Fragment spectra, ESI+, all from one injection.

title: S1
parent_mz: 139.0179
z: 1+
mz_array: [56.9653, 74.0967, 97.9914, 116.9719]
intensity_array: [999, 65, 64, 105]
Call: Likely inorganic or metal-containing ion. Eluted at 402 s.

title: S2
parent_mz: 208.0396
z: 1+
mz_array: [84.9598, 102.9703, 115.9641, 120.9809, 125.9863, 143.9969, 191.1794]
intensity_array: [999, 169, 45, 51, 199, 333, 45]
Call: Reads as calcium adduct ion (CaC7H10N3O2+). Eluted at 404 s.

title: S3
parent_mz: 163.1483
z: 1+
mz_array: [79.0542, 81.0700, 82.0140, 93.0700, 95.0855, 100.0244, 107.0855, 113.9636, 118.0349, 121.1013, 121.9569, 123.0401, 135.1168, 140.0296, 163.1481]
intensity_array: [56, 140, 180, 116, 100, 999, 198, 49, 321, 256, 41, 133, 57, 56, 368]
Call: Composition C12H19+; not identified further. This scan alone may not settle the call. Eluted at 394 s.

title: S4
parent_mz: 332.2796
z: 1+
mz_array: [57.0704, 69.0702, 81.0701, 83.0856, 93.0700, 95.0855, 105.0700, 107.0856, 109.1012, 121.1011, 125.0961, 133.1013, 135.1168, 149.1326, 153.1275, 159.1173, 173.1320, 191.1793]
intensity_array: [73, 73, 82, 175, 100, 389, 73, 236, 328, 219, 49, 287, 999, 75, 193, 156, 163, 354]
label: ["C4H9+", "C5H9+", "C6H9+", "C6H11+", "C7H9+", "C7H11+", "C8H9+", "C8H11+", "C8H13+", "C9H13+", "C8H13O+", "C10H13+", "C10H15+", "C11H17+", "C10H17O+", "C12H15+", "C13H17+", null]
Call: Ion C18H38NO4+, likely [M+NH4]+ of C18H34O4; structure open. Eluted at 392 s.
Candidates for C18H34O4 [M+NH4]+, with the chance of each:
CC(C)CC(C)(C#CC(C)(CC(C)C)OCCO)OCCO (0.29)
not listed (0.71)

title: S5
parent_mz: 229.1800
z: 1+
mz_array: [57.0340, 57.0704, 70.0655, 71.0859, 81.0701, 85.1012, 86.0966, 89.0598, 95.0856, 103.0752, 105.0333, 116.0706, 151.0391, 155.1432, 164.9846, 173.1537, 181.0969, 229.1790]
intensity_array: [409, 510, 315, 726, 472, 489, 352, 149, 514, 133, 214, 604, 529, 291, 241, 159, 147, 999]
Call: Fragments with one fitting formula: 173.1537 C10H21O2+, 155.1432 C10H19O+, 103.0752 C5H11O2+, 95.0856 C7H11+, 89.0598 C4H9O2+, 85.1012 C6H13+, 81.0701 C6H9+, 71.0859 C5H11+, 57.0704 C4H9+, 57.0340 C3H5O+. Eluted at 407 s.

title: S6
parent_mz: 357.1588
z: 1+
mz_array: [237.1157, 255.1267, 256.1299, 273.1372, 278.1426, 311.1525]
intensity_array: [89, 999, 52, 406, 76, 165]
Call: Neutral losses: CH2O2 to 311.1525. Ranked ion formulas (unconfirmed): C15H25N4O4S+, score 0.44. Eluted at 401 s.

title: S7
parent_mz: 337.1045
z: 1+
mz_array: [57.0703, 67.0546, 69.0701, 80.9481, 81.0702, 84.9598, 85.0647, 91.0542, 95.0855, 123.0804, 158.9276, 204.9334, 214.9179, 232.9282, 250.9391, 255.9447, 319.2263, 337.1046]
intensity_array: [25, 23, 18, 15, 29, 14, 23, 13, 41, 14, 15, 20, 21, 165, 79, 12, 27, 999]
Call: Best ion formula, uncertain: C18H18NaO5+. This scan alone may not settle the call. Eluted at 408 s.

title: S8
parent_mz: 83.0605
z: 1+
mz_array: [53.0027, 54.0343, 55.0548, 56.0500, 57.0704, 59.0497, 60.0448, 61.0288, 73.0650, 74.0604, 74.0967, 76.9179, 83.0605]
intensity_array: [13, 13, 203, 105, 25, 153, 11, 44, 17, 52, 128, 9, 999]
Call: Ion C4H7N2+, likely [M+H]+ of C4H6N2; structure open. Eluted at 406 s.

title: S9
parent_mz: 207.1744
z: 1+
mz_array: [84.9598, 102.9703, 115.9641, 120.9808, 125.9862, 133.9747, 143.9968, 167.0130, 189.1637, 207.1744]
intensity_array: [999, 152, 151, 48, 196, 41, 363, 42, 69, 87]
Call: Composition C14H23O+; not identified further. Much of the strong signal is not assigned to this ion. Eluted at 400 s.

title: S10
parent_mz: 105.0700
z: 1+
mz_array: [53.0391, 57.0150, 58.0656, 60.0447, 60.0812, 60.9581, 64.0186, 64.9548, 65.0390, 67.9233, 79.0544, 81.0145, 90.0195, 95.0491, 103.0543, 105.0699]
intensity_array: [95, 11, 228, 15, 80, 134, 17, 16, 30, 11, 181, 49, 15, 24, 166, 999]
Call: Best ion formula, uncertain: C8H9+. Eluted at 393 s.

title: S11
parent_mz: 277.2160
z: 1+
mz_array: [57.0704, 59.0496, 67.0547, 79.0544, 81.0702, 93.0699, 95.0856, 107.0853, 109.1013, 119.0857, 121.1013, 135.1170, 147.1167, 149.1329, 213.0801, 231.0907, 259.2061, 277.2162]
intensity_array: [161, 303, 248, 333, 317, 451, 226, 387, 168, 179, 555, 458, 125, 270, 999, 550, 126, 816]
label: ["C4H9+", "C3H7O+", "C5H7+", "C6H7+", "C6H9+", "C7H9+", "C7H11+", "C8H11+", "C8H13+", "C9H11+", "C9H13+", "C10H15+", "C11H15+", "C11H17+", null, null, "C18H27O+ (H2O lost)", "C18H29O2+ (precursor)"]
Call: Composition C18H29O2+; not identified further. Eluted at 403 s.

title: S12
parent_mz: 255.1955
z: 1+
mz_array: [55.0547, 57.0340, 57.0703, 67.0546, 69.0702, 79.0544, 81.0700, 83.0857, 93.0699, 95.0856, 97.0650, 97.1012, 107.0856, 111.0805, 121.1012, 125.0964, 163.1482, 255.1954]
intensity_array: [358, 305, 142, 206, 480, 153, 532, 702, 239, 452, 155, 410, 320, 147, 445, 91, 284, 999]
label: ["C4H7+", "C3H5O+", "C4H9+", "C5H7+", "C5H9+", "C6H7+", "C6H9+", "C6H11+", "C7H9+", "C7H11+", "C6H9O+", "C7H13+", "C8H11+", "C7H11O+", "C9H13+", "C8H13O+", "C12H19+ (C3H8O3 lost)", "C15H27O3+ (precursor)"]
Call: [M+H-H2O]+ of C15H28O4; a weak lead is 14-methoxy-14-oxotetradecanoic acid, COC(=O)CCCCCCCCCCCCC(=O)O or something close to it. Eluted at 397 s.
Candidates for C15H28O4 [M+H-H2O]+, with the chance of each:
14-methoxy-14-oxotetradecanoic acid, COC(=O)CCCCCCCCCCCCC(=O)O (0.37)
not listed (0.63)

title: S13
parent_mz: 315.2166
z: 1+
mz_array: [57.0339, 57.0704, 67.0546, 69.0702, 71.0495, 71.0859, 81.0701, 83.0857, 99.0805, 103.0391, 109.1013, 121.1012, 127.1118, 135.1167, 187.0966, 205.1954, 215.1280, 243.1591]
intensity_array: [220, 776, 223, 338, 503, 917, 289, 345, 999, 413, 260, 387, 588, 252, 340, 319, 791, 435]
label: ["C3H5O+", "C4H9+", "C5H7+", "C5H9+", "C4H7O+", "C5H11+", "C6H9+", "C6H11+", "C6H11O+", "C4H7O3+", "C8H13+", "C9H13+", "C8H15O+", "C10H15+", "C9H15O4+", "C15H25+", "C11H19O4+", "C13H23O4+ (C4H8O lost)"]
Call: Best ion formula, uncertain: C17H31O5+. Eluted at 397 s.

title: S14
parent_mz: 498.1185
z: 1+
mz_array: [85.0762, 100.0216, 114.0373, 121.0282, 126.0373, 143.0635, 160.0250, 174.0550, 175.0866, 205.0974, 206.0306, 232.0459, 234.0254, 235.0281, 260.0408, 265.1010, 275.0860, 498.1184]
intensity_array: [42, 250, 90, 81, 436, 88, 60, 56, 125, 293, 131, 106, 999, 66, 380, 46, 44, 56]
label: ["C4H9N2+", "C4H6NS+", "C5H8NS+", "C7H5O2+", "C6H8NS+", "C6H11N2S+", null, "C10H8NO2+", "C10H11N2O+", "C11H13N2O2+", "C7H12NO2S2+", "C9H14NO2S2+", "C8H12NO3S2+", null, "C10H14NO3S2+", null, "C14H15N2O2S+", "C21H28N3O5S3+ (precursor)"]
Call: Ion C21H28N3O5S3+, likely [M+H]+ of C21H27N3O5S3; structure open. Eluted at 407 s.

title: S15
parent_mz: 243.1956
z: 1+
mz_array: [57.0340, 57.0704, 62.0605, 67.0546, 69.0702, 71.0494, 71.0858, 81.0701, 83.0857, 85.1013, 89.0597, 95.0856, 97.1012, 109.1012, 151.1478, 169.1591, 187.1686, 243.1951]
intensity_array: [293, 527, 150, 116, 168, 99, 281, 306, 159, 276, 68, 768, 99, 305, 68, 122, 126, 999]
label: ["C3H5O+", "C4H9+", null, "C5H7+", "C5H9+", "C4H7O+", "C5H11+", "C6H9+", "C6H11+", "C6H13+", null, "C7H11+", "C7H13+", "C8H13+", "C11H19+ (C3H8O3 lost)", "C11H21O+ (C3H6O2 lost)", "C11H23O2+ (C3H4O lost)", "C14H27O3+ (precursor)"]
Call: A weak lead: MG 11:0, C14H28O4, [M+H-H2O]+. Eluted at 396 s.

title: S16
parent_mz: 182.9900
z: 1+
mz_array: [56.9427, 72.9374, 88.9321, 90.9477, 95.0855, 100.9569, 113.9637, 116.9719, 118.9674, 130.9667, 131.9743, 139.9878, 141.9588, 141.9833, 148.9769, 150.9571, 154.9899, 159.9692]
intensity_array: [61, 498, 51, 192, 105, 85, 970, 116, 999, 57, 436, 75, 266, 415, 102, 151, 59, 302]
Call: Likely inorganic or metal-containing ion. Eluted at 406 s.

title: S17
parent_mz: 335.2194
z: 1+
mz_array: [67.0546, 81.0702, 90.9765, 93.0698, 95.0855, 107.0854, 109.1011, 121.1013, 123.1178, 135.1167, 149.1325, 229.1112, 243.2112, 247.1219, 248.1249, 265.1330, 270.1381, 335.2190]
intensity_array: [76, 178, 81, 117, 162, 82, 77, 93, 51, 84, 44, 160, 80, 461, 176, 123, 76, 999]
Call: Best ion formula, uncertain: C18H32NaO4+. This scan alone may not settle the call. Eluted at 406 s.

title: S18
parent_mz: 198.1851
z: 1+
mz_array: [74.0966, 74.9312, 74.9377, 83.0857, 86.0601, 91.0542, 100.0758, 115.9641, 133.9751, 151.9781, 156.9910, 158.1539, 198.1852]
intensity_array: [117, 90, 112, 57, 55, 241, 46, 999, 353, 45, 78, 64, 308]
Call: Composition C12H24NO+; not identified further. This scan alone may not settle the call. Much of the strong signal is not assigned to this ion. Eluted at 393 s.

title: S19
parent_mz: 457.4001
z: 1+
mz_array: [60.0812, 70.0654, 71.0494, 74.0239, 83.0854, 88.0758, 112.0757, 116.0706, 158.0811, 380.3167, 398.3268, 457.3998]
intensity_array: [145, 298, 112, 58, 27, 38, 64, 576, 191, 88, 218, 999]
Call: Neutral losses: C3H9N to 398.3268. Ranked ion formulas (unconfirmed): C26H53N2O4+, score 0.64. Top candidate: [M+H]+ of C26H52N2O4. Assuming C26H53N2O4+: fragment formulas: 398.3268 C23H44NO4+, 380.3167 C23H42NO3+, 158.0811 C7H12NO3+, 116.0706 C5H10NO2+, 112.0757 C6H10NO+, 88.0758 C4H10NO+, 83.0854 C6H11+, 74.0239 C2H4NO2+, 71.0494 C4H7O+, 70.0654 C4H8N+, 60.0812 C3H10N+. Eluted at 399 s.

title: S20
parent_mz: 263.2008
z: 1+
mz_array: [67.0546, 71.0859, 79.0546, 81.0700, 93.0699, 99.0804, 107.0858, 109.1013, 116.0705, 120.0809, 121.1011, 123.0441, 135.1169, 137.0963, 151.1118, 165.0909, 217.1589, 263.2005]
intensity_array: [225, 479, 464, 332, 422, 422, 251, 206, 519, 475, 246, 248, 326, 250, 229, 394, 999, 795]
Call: Neutral losses: C2H6O to 217.1589. Fragments with one fitting formula: 151.1118 C10H15O+, 137.0963 C9H13O+, 135.1169 C10H15+, 123.0441 C7H7O2+, 121.1011 C9H13+, 109.1013 C8H13+, 107.0858 C8H11+, 99.0804 C6H11O+, 93.0699 C7H9+, 81.0700 C6H9+, 79.0546 C6H7+, 71.0859 C5H11+, 67.0546 C5H7+. Eluted at 394 s.

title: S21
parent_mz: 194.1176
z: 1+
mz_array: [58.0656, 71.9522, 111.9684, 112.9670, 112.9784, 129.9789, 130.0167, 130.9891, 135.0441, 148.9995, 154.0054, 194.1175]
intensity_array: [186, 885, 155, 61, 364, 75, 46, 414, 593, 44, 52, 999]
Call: Ion C11H16NO2+, likely [M]+ of C11H16NO2; structure open. Much of the strong signal is not assigned to this ion. Eluted at 407 s.

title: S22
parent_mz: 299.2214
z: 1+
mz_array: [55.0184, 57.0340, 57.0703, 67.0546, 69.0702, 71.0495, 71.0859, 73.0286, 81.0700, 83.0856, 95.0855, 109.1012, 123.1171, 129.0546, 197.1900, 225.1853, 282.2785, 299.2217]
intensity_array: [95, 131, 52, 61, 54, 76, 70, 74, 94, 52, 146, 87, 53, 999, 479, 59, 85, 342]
label: ["C3H3O+", "C3H5O+", "C4H9+", "C5H7+", "C5H9+", "C4H7O+", "C5H11+", "C3H5O2+", "C6H9+", "C6H11+", "C7H11+", "C8H13+", "C9H15+", "C6H9O3+", "C13H25O+", "C14H25O2+ (C3H6O2 lost)", null, "C17H31O4+ (precursor)"]
Call: Best ion formula, uncertain: C17H31O4+. This scan alone may not settle the call. Eluted at 398 s.

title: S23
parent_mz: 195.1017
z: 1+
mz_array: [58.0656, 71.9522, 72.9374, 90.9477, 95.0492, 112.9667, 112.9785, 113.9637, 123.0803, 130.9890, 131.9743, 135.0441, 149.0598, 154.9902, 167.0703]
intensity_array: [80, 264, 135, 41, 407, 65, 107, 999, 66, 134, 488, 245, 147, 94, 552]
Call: Best ion formula, uncertain: C11H15O3+. May be an in-source fragment. Much of the strong signal is not assigned to this ion. Eluted at 395 s.

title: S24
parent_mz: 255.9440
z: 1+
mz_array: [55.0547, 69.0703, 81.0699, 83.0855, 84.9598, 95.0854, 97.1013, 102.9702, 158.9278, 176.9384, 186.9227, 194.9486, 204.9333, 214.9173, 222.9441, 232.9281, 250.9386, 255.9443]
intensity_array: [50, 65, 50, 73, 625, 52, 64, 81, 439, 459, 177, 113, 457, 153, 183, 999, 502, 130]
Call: Likely inorganic or metal-containing ion. Eluted at 407 s.

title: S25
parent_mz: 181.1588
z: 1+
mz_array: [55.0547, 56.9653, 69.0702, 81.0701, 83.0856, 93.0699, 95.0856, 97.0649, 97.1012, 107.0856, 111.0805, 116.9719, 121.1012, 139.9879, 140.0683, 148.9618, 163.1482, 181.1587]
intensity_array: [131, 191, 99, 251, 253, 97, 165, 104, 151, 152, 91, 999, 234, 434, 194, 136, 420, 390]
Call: Composition C12H21O+; not identified further. Eluted at 397 s.

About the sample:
Source given for the study: food fermentation metagenome
Mass spectrometer: Q Exactive
Preparation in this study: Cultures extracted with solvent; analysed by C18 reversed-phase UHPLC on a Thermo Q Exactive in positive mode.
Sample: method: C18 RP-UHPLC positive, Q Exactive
Dataset: cheese cultures - Jan 2018
